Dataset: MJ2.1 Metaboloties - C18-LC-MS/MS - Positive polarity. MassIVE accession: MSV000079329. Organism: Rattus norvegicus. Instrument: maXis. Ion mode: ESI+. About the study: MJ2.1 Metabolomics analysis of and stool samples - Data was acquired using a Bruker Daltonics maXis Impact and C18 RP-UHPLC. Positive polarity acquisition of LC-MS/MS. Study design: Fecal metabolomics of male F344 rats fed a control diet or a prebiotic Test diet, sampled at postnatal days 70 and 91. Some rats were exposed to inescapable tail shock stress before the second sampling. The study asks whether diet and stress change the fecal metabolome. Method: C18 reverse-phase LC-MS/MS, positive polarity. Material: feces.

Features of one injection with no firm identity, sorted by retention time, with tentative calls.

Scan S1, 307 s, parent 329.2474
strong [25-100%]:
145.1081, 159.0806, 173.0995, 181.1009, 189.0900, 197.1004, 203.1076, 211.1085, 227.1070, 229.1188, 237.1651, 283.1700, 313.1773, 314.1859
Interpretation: Tentative composition C22H33O2+. Some main peaks are unassigned, so the spectrum may be mixed.

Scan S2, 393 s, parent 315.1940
strong [25-100%]:
187.1127 [C13H15O+], 213.1265 [C15H17O+]
weak [0-25%]:
117.0716, 129.0713, 131.0881, 145.0668, 147.0818, 157.0685, 171.0807 [C12H11O+], 175.1086, 188.1141, 199.1114 [C14H15O+], 227.1406, 315.1936 [precursor]
Interpretation: C20H27O3+; most likely C20H26O3 as [M+H]+. No structure assigned. A better scan would help confirm this. Estimated probability 0.71.
Chance of each structure for C20H26O3 [M+H]+: CC(C)c1ccc2c(c1)C(=O)CC1C(C)(C(=O)O)CCCC21C, p=30%; other, p=70%

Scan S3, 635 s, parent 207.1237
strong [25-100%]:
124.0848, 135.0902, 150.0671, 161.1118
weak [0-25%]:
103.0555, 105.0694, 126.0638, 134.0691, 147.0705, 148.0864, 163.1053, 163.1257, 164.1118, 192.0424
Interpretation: Tentative composition C10H15N4O+. This ion alone may not settle the call. Some main peaks are unassigned, so the spectrum may be mixed.

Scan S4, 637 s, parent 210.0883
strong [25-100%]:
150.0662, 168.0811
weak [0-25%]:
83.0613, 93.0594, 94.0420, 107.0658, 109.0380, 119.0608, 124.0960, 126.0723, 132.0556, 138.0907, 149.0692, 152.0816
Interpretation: Tentative composition C9H12N3O3+. A better scan would help confirm this.
